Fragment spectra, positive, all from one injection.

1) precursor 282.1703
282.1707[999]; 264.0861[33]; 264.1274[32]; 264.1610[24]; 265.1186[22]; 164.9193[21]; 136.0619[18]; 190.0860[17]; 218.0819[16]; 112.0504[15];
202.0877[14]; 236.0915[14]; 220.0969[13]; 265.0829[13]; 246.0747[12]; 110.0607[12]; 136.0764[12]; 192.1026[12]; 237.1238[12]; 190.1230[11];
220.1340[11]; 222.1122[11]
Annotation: Ion C15H24NO4+, likely [M+H]+ of C15H23NO4; structure open. RT = 1.2 min

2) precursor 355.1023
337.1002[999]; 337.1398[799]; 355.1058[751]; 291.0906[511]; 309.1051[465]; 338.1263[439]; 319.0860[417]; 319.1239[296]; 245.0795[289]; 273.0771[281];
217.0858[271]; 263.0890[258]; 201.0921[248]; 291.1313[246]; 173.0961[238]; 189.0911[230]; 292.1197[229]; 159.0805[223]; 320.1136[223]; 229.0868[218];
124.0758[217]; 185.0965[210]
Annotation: Fragments with one fitting formula: 124.0758 C7H10NO+. RT = 2.3 min

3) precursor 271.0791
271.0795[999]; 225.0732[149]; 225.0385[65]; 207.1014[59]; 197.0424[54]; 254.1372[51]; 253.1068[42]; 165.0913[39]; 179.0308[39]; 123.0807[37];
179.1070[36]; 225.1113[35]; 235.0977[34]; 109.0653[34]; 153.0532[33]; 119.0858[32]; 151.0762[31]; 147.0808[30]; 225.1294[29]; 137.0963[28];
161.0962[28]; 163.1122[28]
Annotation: Ion formula probably C10H16NaO7+. Confidence 0.77. RT = 4.4 min.
Peaks: 109.0653 C7H9O+ loss of C3H7NaO6 | 119.0858 C9H11+ loss of CH5NaO7 | 123.0807 C8H11O+ loss of C2H5NaO6 | 151.0762 C9H11O2+ loss of CH5NaO5 | 153.0532 C6H10NaO3+ loss of C4H6O4 | 179.0308 C7H8NaO4+ loss of C3H8O3 | 197.0424 C7H10NaO5+ loss of C3H6O2 | 225.0732 C9H14NaO5+ loss of CH2O2 | 271.0795 C10H16NaO7+ (precursor)
Ranked candidates for C10H16O7 [M+Na]+: 5-ethoxy-3-ethoxycarbonyl-3-hydroxy-5-oxopentanoic acid, CCOC(=O)CC(O)(CC(=O)O)C(=O)OCC (18%) | CCOC(=O)CC(O)(CC(=O)OCC)C(=O)O (18%) | not listed (64%)

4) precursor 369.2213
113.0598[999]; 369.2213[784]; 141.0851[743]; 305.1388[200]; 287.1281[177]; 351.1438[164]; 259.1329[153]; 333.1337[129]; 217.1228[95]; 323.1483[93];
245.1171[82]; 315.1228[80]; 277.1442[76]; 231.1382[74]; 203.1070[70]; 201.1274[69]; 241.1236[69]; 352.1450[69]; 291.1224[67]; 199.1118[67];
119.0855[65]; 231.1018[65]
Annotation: Fragments with one fitting formula: 119.0855 C9H11+, 113.0598 C6H9O2+. RT = 5.5 min

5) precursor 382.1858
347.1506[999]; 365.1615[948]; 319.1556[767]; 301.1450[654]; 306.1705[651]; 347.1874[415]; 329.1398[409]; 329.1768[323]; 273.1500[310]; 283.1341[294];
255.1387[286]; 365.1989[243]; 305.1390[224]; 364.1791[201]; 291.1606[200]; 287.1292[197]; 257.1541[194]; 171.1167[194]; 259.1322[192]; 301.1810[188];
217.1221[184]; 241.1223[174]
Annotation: Ion formula C19H28NO7+; adduct and structure open. RT = 6.2 min

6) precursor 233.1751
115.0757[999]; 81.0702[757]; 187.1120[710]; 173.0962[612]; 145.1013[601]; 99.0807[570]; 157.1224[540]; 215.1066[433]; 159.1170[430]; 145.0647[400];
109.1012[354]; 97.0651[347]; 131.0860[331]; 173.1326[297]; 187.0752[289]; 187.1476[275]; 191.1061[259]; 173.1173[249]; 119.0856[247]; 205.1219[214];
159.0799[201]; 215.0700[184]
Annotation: Ion formula C12H25O4+; adduct and structure open. A better scan would help confirm this. Confidence 0.97. RT = 6.3 min.
Peaks: 81.0702 C6H9+ loss of C6H16O4 | 97.0651 C6H9O+ loss of C6H16O3 | 99.0807 C6H11O+ loss of C6H14O3 | 109.1012 C8H13+ loss of C4H12O4 | 115.0757 C6H11O2+ loss of C6H14O2 | 119.0856 C9H11+ loss of C3H14O4 | 131.0860 C10H11+ loss of C2H14O4 | 145.1013 C11H13+ loss of CH12O4 | 157.1224 C9H17O2+ loss of C3H8O2 | 173.1173 C9H17O3+ loss of C3H8O

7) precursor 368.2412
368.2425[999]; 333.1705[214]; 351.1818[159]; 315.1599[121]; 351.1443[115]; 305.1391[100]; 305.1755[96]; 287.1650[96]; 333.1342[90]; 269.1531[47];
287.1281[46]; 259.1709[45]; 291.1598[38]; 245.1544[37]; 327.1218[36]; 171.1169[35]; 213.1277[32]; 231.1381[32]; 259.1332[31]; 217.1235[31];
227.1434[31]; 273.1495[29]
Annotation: Ion formula C18H35NNaO5+; adduct and structure open. Another ion of the same compound would help confirm this. RT = 6.7 min

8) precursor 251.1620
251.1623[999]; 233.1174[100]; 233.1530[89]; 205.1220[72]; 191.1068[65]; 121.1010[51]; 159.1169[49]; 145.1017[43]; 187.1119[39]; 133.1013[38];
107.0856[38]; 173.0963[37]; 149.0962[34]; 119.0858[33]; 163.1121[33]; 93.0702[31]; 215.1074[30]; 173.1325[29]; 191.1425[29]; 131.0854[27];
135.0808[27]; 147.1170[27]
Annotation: Unassigned. RT = 7.0 min

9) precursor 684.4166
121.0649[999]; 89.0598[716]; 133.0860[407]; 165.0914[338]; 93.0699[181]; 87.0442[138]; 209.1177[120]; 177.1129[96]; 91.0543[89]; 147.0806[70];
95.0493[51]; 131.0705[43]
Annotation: [M+NH4]+ of C32H58O14; best candidate, uncertain: OCCOCCOCCOCCOCCOCCOCCOCCOCCOCCOCCOCCOCCOc1ccccc1. Likely class: Phenol ethers. Confidence 0.61. RT = 7.3 min.
Peaks: 87.0442 C4H7O2+ | 89.0598 C4H9O2+ | 91.0543 C7H7+ | 93.0699 C7H9+ | 95.0493 C6H7O+ | 121.0649 C8H9O+ | 131.0705 C6H11O3+ | 133.0860 C6H13O3+ | 147.0806 C10H11O+ | 165.0914 C10H13O2+ | 177.1129 C8H17O4+ | 209.1177 C12H17O3+
Ranked candidates for C32H58O14 [M+NH4]+: OCCOCCOCCOCCOCCOCCOCCOCCOCCOCCOCCOCCOCCOc1ccccc1 (61%) | not listed (39%)

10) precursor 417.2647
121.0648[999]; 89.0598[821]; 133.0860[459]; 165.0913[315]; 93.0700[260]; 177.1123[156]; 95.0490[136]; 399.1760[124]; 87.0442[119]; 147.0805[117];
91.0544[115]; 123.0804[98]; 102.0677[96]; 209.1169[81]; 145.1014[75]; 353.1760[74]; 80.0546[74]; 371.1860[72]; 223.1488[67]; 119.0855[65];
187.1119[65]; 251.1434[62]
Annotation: Ion formula probably C25H37O5+. Confidence 0.54. RT = 7.5 min.
Peaks: 87.0442 C4H7O2+ | 91.0544 C7H7+ | 93.0700 C7H9+ | 95.0490 C6H7O+ | 119.0855 C9H11+ | 121.0648 C8H9O+ | 123.0804 C8H11O+ | 145.1014 C11H13+ | 147.0805 C10H11O+ | 165.0913 C10H13O2+ | 187.1119 C13H15O+ | 209.1169 C12H17O3+ | 223.1488 C17H19+ loss of C8H18O5

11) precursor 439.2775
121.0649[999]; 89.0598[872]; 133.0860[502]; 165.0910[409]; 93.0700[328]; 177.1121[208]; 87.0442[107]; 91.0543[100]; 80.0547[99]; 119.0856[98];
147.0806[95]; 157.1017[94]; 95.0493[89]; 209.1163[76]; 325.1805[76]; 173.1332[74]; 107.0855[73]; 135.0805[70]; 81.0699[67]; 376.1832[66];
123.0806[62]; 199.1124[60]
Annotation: Fragments with one fitting formula: 157.1017 C12H13+, 135.0805 C9H11O+, 133.0860 C6H13O3+, 123.0806 C8H11O+, 121.0649 C8H9O+, 119.0856 C9H11+, 107.0855 C8H11+, 95.0493 C6H7O+, 93.0700 C7H9+, 91.0543 C7H7+, 89.0598 C4H9O2+, 87.0442 C4H7O2+, 81.0699 C6H9+. Commonly read as 133.0860 (polyethylene glycol unit), 89.0598 (polyethylene glycol unit), though other structures fit. RT = 7.6 min

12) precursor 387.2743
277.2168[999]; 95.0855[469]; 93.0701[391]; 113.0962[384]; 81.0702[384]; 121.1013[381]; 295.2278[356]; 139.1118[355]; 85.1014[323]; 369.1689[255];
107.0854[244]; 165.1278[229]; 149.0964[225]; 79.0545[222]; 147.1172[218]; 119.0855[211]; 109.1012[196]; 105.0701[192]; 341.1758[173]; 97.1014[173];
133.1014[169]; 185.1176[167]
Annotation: Ion formula probably C21H39O6+. Confidence 0.65. RT = 7.6 min.
Peaks: 79.0545 C6H7+ | 81.0702 C6H9+ | 85.1014 C6H13+ | 93.0701 C7H9+ | 95.0855 C7H11+ | 97.1014 C7H13+ | 105.0701 C8H9+ | 107.0854 C8H11+ | 109.1012 C8H13+ | 113.0962 C7H13O+ | 119.0855 C9H11+ | 121.1013 C9H13+ | 133.1014 C10H13+ | 139.1118 C9H15O+ | 147.1172 C11H15+ | 149.0964 C10H13O+ | 165.1278 C11H17O+ | 185.1176 C10H17O3+ | 277.2168 C18H29O2+ loss of C3H10O4 | 295.2278 C18H31O3+ loss of C3H8O3

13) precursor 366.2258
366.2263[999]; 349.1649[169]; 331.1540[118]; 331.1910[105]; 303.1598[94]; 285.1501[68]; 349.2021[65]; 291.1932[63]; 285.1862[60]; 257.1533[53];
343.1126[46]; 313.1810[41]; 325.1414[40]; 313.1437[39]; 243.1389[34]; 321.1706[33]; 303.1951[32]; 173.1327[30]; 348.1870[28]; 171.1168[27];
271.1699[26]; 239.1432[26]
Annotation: Ion formula C18H33NNaO5+; adduct and structure open. Another ion of the same compound would help confirm this. RT = 7.7 min

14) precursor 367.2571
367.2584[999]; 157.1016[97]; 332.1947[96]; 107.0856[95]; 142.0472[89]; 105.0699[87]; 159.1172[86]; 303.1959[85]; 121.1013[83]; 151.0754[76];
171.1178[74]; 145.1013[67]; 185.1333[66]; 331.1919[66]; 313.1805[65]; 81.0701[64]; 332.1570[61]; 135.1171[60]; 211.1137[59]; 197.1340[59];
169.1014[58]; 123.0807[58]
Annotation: Ion formula probably C18H36N2NaO4+. The call may need more than this one scan. Confidence 0.57. RT = 8.5 min.
Peaks: 81.0701 C6H9+ | 105.0699 C8H9+ | 107.0856 C8H11+ | 121.1013 C9H13+ | 123.0807 C8H11O+ | 135.1171 C10H15+ | 142.0472 C4H9NNaO3+ | 145.1013 C11H13+ | 151.0754 C9H11O2+ | 157.1016 C12H13+ | 159.1172 C12H15+ | 169.1014 C13H13+ loss of C5H23N2NaO4 | 171.1178 C13H15+ loss of C5H21N2NaO4 | 185.1333 C14H17+ loss of C4H19N2NaO4 | 367.2584 C18H36N2NaO4+ (precursor)
Ranked candidates for C18H36N2O4 [M+Na]+: CCCCCCCCCCCC(=O)NCCN(CCO)CC(=O)O (41%) | not listed (59%)

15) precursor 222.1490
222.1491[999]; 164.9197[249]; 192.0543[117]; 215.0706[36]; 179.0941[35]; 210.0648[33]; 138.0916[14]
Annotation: Ion formula probably C13H20NO2+. A better scan would help confirm this. RT = 8.9 min

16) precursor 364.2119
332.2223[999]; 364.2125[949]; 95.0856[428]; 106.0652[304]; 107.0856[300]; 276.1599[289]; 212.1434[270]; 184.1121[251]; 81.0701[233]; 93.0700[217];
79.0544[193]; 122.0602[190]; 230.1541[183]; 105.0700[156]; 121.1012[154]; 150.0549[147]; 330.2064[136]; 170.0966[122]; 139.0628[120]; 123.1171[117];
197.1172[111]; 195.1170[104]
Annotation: Ion formula C20H30NO5+; adduct and structure open. Confidence 0.99. RT = 9.1 min.
Peaks: 79.0544 C6H7+ | 81.0701 C6H9+ | 93.0700 C7H9+ | 95.0856 C7H11+ | 105.0700 C8H9+ | 106.0652 C7H8N+ | 107.0856 C8H11+ | 121.1012 C9H13+ | 122.0602 C7H8NO+ | 123.1171 C9H15+ | 139.0628 C7H9NO2+• | 150.0549 C8H8NO2+ | 170.0966 C12H12N+ loss of C8H18O5 | 184.1121 C13H14N+ loss of C7H16O5 | 195.1170 C15H15+ loss of C5H15NO5 | 197.1172 C11H17O3+ loss of C9H13NO2 | 212.1434 C15H18N+ loss of C5H12O5 | 230.1541 C15H20NO+ loss of C5H10O4 | 276.1599 C16H22NO3+ loss of C4H8O2 | 364.2125 C20H30NO5+ (precursor)

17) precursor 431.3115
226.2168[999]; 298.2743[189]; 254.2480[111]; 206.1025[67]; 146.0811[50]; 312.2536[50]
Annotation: Ion C22H43N2O6+, likely [M+H]+ of C22H42N2O6; structure open. Likely class: Carboxylic acids and derivatives. Confidence 0.80. RT = 9.4 min.
Peaks: 146.0811 C6H12NO3+ | 206.1025 C8H16NO5+ | 226.2168 C14H28NO+ | 254.2480 C16H32NO+ loss of C6H11NO5 | 298.2743 C18H36NO2+ loss of C4H7NO4 | 312.2536 C18H34NO3+ loss of C4H9NO3
Ranked candidates for C22H42N2O6 [M+H]+: CCCCCCCCCCCC(=O)NCCN(CCOCCC(=O)O)CCC(=O)O (46%) | not listed (54%)

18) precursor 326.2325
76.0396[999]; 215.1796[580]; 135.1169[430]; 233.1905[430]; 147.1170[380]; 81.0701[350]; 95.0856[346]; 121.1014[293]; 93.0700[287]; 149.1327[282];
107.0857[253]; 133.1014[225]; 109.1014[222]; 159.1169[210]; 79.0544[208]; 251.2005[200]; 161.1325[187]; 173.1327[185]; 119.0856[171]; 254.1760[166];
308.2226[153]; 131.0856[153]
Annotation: Tentatively the lipid FA 16:2;O amide of glycine (C18H31NO4, [M+H]+). Confidence 0.70. RT = 9.5 min.
Peaks: 76.0396 C2H6NO2+ | 79.0544 C6H7+ | 81.0701 C6H9+ | 93.0700 C7H9+ | 95.0856 C7H11+ | 107.0857 C8H11+ | 109.1014 C8H13+ | 119.0856 C9H11+ | 121.1014 C9H13+ | 131.0856 C10H11+ loss of C8H21NO4 | 133.1014 C10H13+ loss of C8H19NO4 | 135.1169 C10H15+ loss of C8H17NO4 | 147.1170 C11H15+ loss of C7H17NO4 | 149.1327 C11H17+ loss of C7H15NO4 | 159.1169 C12H15+ loss of C6H17NO4 | 161.1325 C12H17+ loss of C6H15NO4 | 173.1327 C13H17+ loss of C5H15NO4 | 215.1796 C16H23+ loss of C2H9NO4 | 233.1905 C16H25O+ loss of C2H7NO3 | 251.2005 C16H27O2+ loss of C2H5NO2 | 254.1760 C14H24NO3+ loss of C4H8O | 308.2226 C18H30NO3+ loss of H2O

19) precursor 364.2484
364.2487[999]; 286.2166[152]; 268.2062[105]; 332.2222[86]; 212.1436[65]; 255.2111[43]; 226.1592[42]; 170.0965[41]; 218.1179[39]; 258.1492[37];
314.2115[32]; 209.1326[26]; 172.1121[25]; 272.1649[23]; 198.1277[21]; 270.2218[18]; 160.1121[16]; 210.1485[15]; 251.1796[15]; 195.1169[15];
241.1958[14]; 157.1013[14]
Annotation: Ion C21H34NO4+, likely [M+H]+ of C21H33NO4; structure open. Confidence 0.78. RT = 10.1 min.
Peaks: 157.1013 C12H13+ | 160.1121 C11H14N+ | 170.0965 C12H12N+ loss of C9H22O4 | 172.1121 C12H14N+ loss of C9H20O4 | 195.1169 C15H15+ loss of C6H19NO4 | 198.1277 C14H16N+ loss of C7H18O4 | 210.1485 C12H20NO2+ loss of C9H14O2 | 218.1179 C13H16NO2+ loss of C8H18O2 | 241.1958 C18H25+ loss of C3H9NO4 | 251.1796 C19H23+ loss of C2H11NO4 | 255.2111 C19H27+ loss of C2H7NO4 | 268.2062 C19H26N+ loss of C2H8O4 | 270.2218 C19H28N+ loss of C2H6O4 | 286.2166 C19H28NO+ loss of C2H6O3 | 314.2115 C20H28NO2+ loss of CH6O2 | 332.2222 C20H30NO3+ loss of CH4O | 364.2487 C21H34NO4+ (precursor)

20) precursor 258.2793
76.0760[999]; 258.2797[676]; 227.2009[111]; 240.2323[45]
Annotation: Ion C16H36NO+, likely [M+H]+ of C16H35NO; structure open. Confidence 0.76. RT = 10.2 min.
Peaks: 76.0760 C3H10NO+ loss of C13H26 | 258.2797 C16H36NO+ (precursor)
Ranked candidates for C16H35NO [M+H]+: CCCCCCCCCCCC(C)NCCCO (in silico) (12%) | CCCCCCCCCCCC(C)NCC(C)O (in silico) (6%) | not listed (82%)

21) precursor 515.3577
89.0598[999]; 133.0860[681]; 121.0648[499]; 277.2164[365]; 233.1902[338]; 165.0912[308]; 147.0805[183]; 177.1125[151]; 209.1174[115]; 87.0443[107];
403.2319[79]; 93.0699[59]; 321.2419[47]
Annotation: [M+H]+ of C28H50O8, probably CC(C)(C)CC(C)(C)c1ccc(OCCOCCOCCOCCOCCOCCOCCO)cc1. Confidence 0.70. RT = 10.4 min.
Peaks: 87.0443 C4H7O2+ | 93.0699 C7H9+ | 121.0648 C8H9O+ | 147.0805 C10H11O+ | 165.0912 C10H13O2+ | 209.1174 C12H17O3+ | 233.1902 C16H25O+ (*CCOc1ccc(C(C)(C)CC(C)(C)C)cc1) | 277.2164 C18H29O2+ (*CCOCCOc1ccc(C(C)(C)CC(C)(C)C)cc1) | 321.2419 C20H33O3+ (*CCOCCOCCOc1ccc(C(C)(C)CC(C)(C)C)cc1) | 403.2319 C20H35O8+ (*c1ccc(OCCOCCOCCOCCOCCOCCOCCO)cc1)
Ranked candidates for C28H50O8 [M+H]+: CC(C)(C)CC(C)(C)c1ccc(OCCOCCOCCOCCOCCOCCOCCO)cc1 (70%) | not listed (30%)

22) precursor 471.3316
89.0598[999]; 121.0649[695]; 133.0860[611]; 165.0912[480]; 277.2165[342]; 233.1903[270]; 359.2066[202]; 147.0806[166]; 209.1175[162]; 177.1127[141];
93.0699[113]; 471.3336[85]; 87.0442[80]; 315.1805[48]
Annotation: [M+H]+ of C26H46O7, probably CC(C)(C)CC(C)(C)c1ccc(OCCOCCOCCOCCOCCOCCO)cc1. Likely class: Benzene and substituted derivatives. Confidence 0.71. RT = 10.4 min.
Peaks: 87.0442 C4H7O2+ | 93.0699 C7H9+ | 121.0649 C8H9O+ | 147.0806 C10H11O+ | 165.0912 C10H13O2+ | 209.1175 C12H17O3+ | 233.1903 C16H25O+ (*CCOc1ccc(C(C)(C)CC(C)(C)C)cc1) | 277.2165 C18H29O2+ (*CCOCCOc1ccc(C(C)(C)CC(C)(C)C)cc1) | 315.1805 C16H27O6+ loss of C10H20O | 359.2066 C18H31O7+ (*c1ccc(OCCOCCOCCOCCOCCOCCO)cc1) | 471.3336 C26H47O7+ (precursor)
Ranked candidates for C26H46O7 [M+H]+: CC(C)(C)CC(C)(C)c1ccc(OCCOCCOCCOCCOCCOCCO)cc1 (71%) | not listed (29%)

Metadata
Source given for the study: environmental samples
Acquired on: Q Exactive
Run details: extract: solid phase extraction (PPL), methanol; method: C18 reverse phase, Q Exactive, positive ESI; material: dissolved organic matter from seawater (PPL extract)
Study: Lab ETNP 2017 and 2018
Tags: DOM, marine metabolomes
